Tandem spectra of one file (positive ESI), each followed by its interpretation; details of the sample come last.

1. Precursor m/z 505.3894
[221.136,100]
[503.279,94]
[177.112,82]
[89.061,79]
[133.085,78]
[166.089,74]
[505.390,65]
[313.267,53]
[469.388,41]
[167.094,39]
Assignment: Best ion formula, uncertain: C31H53O5+. A better scan would help confirm this. Much of the strong signal is not assigned to this ion. It comes off at 9.7 min.

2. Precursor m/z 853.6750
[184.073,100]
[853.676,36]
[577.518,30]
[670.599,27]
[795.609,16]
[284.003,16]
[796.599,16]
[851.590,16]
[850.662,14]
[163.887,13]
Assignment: Best ion formula, uncertain: C49H94N2O7P+. A better scan would help confirm this. It comes off at 9.3 min.

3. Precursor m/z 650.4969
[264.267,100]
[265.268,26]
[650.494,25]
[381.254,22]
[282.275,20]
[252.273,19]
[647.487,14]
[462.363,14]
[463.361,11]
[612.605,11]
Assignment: Best ion formula, uncertain: C36H69NNaO7+. Another ion of the same compound would help confirm this. It comes off at 9.8 min.
Fragment ions: 463.361 C25H51O7+; 650.494 precursor

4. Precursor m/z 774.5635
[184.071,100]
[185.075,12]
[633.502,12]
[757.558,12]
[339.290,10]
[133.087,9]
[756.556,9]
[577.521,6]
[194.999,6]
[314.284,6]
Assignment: Likely the lipid PC 34:2;O (C42H80NO9P, [M+H]+). It comes off at 10.0 min.
Fragment ions: 314.284 C22H36N+; 339.290 C21H39O3+; 756.556 C42H79NO8P+

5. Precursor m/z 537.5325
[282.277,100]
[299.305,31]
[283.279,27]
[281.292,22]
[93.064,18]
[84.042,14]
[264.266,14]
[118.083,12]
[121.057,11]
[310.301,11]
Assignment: Best ion formula, uncertain: C34H69N2O2+. A better scan would help confirm this. It comes off at 10.6 min.
Fragment ions: 264.266 C18H34N+; 281.292 C18H37N2+; 282.277 C18H36NO+; 299.305 C18H39N2O+
Structure candidates for C34H68N2O2 [M+H]+, most likely first: N-[2-(hexadecanoylamino)ethyl]hexadecanamide, CCCCCCCCCCCCCCCC(=O)NCCNC(=O)CCCCCCCCCCCCCCC (24%); not listed (76%)

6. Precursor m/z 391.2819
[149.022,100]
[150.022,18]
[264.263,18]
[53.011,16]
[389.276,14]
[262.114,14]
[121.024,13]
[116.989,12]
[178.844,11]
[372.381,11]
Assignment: Best ion formula, uncertain: C24H39O4+. A better scan would help confirm this. Much of the strong signal is not assigned to this ion. It comes off at 9.8 min.

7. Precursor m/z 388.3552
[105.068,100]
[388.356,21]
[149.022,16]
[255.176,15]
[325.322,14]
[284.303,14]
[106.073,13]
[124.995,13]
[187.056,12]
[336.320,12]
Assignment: Best ion formula, uncertain: C26H46NO+. A better scan would help confirm this. Much of the strong signal is not assigned to this ion. It comes off at 10.1 min.

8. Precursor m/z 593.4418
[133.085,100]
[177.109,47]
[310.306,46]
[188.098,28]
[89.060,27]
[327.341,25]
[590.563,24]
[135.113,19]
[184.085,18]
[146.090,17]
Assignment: Fragments with one fitting formula: 89.060 C4H9O2+. Commonly read as 89.060 (polyethylene glycol unit), though other structures fit. It comes off at 9.6 min.

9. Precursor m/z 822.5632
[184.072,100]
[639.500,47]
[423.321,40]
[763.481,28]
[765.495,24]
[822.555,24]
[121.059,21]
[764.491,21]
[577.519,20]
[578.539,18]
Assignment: Likely the lipid PC 38:6;O (C46H80NO9P, [M+H]+). A better scan would help confirm this. It comes off at 9.7 min.
Fragment ions: 577.519 C37H69O4+; 822.555 precursor

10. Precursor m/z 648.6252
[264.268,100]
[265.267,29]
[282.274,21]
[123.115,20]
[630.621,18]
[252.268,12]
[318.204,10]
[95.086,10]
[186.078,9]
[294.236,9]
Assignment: Likely the lipid Cer 42:2;O2 (C42H81NO3, [M+H]+). It comes off at 9.8 min.
Fragment ions: 95.086 C7H11+; 123.115 C9H15+; 252.268 C17H34N+; 264.268 C18H34N+; 630.621 C42H80NO2+

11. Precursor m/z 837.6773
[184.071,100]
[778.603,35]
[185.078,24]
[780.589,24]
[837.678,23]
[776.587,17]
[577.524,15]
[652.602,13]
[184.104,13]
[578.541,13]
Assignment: Best ion formula, uncertain: C49H94N2O6P+. A better scan would help confirm this. It comes off at 8.9 min.

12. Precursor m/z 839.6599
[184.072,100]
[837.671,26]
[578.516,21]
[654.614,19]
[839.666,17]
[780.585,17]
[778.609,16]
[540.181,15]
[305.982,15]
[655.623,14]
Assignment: Best ion formula, uncertain: C48H92N2O7P+. A better scan would help confirm this. It comes off at 9.4 min.
Fragment ions: 654.614 C44H80NO2+; 778.609 C46H85NO6P+; 780.585 C45H83NO7P+; 839.666 precursor

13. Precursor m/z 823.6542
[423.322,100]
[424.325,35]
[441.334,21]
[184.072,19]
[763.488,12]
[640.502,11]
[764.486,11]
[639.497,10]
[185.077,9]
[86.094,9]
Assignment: Best ion formula, uncertain: C54H88NaO4+. It comes off at 9.6 min.

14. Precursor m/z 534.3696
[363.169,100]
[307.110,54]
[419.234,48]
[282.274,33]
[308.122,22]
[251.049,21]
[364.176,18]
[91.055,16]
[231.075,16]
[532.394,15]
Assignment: Best ion formula, uncertain: C31H53NO4P+. A better scan would help confirm this. It comes off at 10.4 min.
Fragment ions: 91.055 C7H7+; 307.110 C16H20O4P+; 363.169 C20H28O4P+; 419.234 C24H36O4P+
Structure candidates for C31H49O4P [M+NH4]+, most likely first: CC(C)OP(=O)(Oc1ccc(C(C)(C)C)cc1C(C)(C)C)Oc1ccc(C(C)(C)C)cc1C(C)(C)C (in silico) (6%); CCCOP(=O)(Oc1ccc(C(C)(C)C)cc1C(C)(C)C)Oc1ccc(C(C)(C)C)cc1C(C)(C)C (in silico) (4%); not listed (90%)

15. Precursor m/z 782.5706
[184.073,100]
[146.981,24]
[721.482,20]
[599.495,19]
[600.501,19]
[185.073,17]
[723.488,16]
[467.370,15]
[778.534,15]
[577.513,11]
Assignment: Likely the lipid PC 36:4 (C44H80NO8P, [M+H]+). It comes off at 10.2 min.
Fragment ions: 467.370 C28H51O5+; 723.488 C41H72O8P+

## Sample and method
Study organism: Homo sapiens
Instrument: maXis
Preparation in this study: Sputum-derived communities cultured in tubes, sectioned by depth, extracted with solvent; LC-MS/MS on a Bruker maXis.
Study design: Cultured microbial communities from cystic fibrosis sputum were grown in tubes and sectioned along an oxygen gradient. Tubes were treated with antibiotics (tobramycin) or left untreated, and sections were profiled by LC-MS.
Treatment: untreated
Material: sputum culture section
Dataset: 3D WinCF Tubes
